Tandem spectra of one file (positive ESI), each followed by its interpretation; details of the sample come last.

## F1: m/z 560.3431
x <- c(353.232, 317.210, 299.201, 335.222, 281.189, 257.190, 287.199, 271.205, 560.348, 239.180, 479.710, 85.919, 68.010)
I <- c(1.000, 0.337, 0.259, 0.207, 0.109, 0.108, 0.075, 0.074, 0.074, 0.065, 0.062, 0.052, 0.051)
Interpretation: Tentative composition C28H50NO10+. Confidence 0.50. RT = 4.3 min.
Peak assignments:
239.180: C18H23+
257.190: C18H25O+
271.205: C19H27O+
287.199: C19H27O2+
299.201: C20H27O2+
335.222: C20H31O4+
353.232: C20H33O5+
560.348: C28H50NO10+ (precursor)

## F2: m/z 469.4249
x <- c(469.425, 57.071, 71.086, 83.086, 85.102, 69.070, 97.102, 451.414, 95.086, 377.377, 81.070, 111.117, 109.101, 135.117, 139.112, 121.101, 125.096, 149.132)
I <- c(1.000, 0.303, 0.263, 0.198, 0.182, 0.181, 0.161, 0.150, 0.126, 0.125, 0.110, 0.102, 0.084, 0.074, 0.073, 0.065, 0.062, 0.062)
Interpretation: Probably MG 26:1, C29H56O4, as [M+H]+. Confidence 0.83. RT = 7.6 min.
Peak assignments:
57.071: C4H9+
69.070: C5H9+
71.086: C5H11+
81.070: C6H9+
83.086: C6H11+
85.102: C6H13+
95.086: C7H11+
97.102: C7H13+
109.101: C8H13+
111.117: C8H15+
121.101: C9H13+
125.096: C8H13O+
135.117: C10H15+
139.112: C9H15O+
149.132: C11H17+
377.377: C26H49O+
451.414: C29H55O3+
469.425: C29H57O4+ (precursor)

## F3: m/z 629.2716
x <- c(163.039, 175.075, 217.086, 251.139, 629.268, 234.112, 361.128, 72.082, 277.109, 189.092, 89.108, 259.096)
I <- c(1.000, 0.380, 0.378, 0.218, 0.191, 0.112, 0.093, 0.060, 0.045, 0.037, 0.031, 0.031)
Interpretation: By mass alone: 72.082 C4H10N+. Ranked ion formulas (unconfirmed): C32H41N2O11+, score 0.09. RT = 5.1 min

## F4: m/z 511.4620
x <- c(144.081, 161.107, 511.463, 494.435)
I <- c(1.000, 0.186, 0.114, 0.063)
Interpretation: [M+H]+ of C34H58N2O; a weak lead is tryptamine-C24:0, CCCCCCCCCCCCCCCCCCCCCCCC(=O)NCCc1c[nH]c2ccccc12 or something close to it. Class: Indoles and derivatives. Confidence 0.55. RT = 7.8 min.
Possible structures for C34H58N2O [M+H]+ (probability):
tryptamine-C24:0, CCCCCCCCCCCCCCCCCCCCCCCC(=O)NCCc1c[nH]c2ccccc12 (0.55)
other (0.45)
Peak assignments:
144.081: C10H10N+
161.107: C10H13N2+
494.435: C34H56NO+
511.463: C34H59N2O+ (precursor)

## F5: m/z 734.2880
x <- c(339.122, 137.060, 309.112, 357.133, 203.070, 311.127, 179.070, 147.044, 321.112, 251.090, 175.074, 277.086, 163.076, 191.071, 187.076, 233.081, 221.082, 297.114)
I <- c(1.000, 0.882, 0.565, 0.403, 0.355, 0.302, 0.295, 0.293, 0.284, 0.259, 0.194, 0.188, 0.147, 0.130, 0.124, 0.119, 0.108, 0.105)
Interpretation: Tentative composition C32H48NO18+. Confidence 0.59. RT = 1.9 min.
Peak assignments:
137.060: C8H9O2+
147.044: C9H7O2+
163.076: C10H11O2+
179.070: C10H11O3+
187.076: C12H11O2+
191.071: C11H11O3+
203.070: C12H11O3+
221.082: C12H13O4+
233.081: C13H13O4+
277.086: C18H13O3+
297.114: C18H17O4+
309.112: C19H17O4+
311.127: C19H19O4+
321.112: C20H17O4+
339.122: C20H19O5+
357.133: C20H21O6+

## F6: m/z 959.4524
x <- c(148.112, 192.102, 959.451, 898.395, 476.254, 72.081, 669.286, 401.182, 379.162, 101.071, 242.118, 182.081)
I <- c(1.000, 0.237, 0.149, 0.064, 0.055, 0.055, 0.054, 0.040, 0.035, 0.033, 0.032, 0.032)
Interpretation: By mass alone: 148.112 C10H14N+, 72.081 C4H10N+. RT = 5.0 min

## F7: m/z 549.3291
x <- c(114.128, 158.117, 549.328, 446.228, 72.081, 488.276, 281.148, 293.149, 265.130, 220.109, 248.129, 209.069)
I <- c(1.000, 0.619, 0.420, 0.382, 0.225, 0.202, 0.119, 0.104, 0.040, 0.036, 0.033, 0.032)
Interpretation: By mass alone: 114.128 C7H16N+, 72.081 C4H10N+. RT = 4.8 min

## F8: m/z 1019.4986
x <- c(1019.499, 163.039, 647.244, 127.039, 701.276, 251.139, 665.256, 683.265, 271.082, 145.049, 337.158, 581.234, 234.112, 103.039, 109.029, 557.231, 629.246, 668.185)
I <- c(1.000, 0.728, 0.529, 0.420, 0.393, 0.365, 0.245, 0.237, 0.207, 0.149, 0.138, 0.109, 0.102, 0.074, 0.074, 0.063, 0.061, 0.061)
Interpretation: Tentative composition C49H77O22+. What was isolated is the M+2 isotope of that ion. RT = 5.4 min

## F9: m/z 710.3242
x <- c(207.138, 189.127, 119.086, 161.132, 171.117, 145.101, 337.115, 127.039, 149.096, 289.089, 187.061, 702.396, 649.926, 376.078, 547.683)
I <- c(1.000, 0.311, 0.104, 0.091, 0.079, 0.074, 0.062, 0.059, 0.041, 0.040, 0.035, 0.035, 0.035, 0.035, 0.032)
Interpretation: Ranked ion formulas (unconfirmed): C31H52NO17+, score 0.55. If right, neutral C31H48O17, [M+NH4]+. Assuming C31H52NO17+: main product ions: 207.138 C13H19O2+, 189.127 C13H17O+, 171.117 C13H15+, 161.132 C12H17+, 149.096 C10H13O+, 145.101 C11H13+, 127.039 C6H7O3+, 119.086 C9H11+. RT = 4.7 min

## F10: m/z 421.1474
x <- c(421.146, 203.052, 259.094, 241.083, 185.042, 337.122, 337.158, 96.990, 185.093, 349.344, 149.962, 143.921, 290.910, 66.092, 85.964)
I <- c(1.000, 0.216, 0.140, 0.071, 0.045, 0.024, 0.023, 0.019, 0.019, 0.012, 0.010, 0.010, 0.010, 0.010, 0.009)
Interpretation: Likely formula C19H26O9 ([M+Na]+, ion C19H26NaO9+). Confidence 0.74. RT = 5.2 min.
Peak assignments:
96.990: C2H2NaO3+
185.042: C6H10NaO5+
185.093: C11H14NaO+
203.052: C6H12NaO6+
241.083: C13H14NaO3+
259.094: C13H16NaO4+
421.146: C19H26NaO9+ (precursor)

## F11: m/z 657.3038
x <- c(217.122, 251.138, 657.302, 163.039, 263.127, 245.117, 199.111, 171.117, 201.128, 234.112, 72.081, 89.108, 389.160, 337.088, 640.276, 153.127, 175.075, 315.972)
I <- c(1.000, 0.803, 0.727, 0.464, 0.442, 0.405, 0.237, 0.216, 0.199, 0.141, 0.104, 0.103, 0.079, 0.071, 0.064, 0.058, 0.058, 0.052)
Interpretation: By mass alone: 171.117 C13H15+, 89.108 C4H13N2+, 72.081 C4H10N+. Ranked ion formulas (unconfirmed): C34H45N2O11+, score 0.12. RT = 4.7 min

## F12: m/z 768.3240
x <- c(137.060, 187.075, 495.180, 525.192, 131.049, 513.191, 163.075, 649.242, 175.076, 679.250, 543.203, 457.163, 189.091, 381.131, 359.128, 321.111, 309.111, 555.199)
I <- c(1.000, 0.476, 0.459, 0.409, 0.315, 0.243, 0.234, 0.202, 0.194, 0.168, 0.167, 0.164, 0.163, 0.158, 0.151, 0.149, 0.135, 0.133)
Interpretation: [M+NH4]+ of C40H46O14; a weak lead is COc1cc(CC2(O)COC(c3cc(OC)c(O)c(-c4cc(CC5(O)COC(c6ccc(O)c(OC)c6)C5CO)cc(OC)c4O)c3)C2CO)ccc1O or something close to it. Confidence 0.51. RT = 5.1 min.
Peak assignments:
131.049: C9H7O+
137.060: C8H9O2+
163.075: C10H11O2+
175.076: C11H11O2+
187.075: C12H11O2+
189.091: C12H13O2+
309.111: C19H17O4+
321.111: C20H17O4+
359.128: C23H19O4+
457.163: C28H25O6+
513.191: C31H29O7+
543.203: C32H31O8+
649.242: C39H37O9+

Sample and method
Source: Zamia pumila
Acquired on: Orbitrap Fusion
Study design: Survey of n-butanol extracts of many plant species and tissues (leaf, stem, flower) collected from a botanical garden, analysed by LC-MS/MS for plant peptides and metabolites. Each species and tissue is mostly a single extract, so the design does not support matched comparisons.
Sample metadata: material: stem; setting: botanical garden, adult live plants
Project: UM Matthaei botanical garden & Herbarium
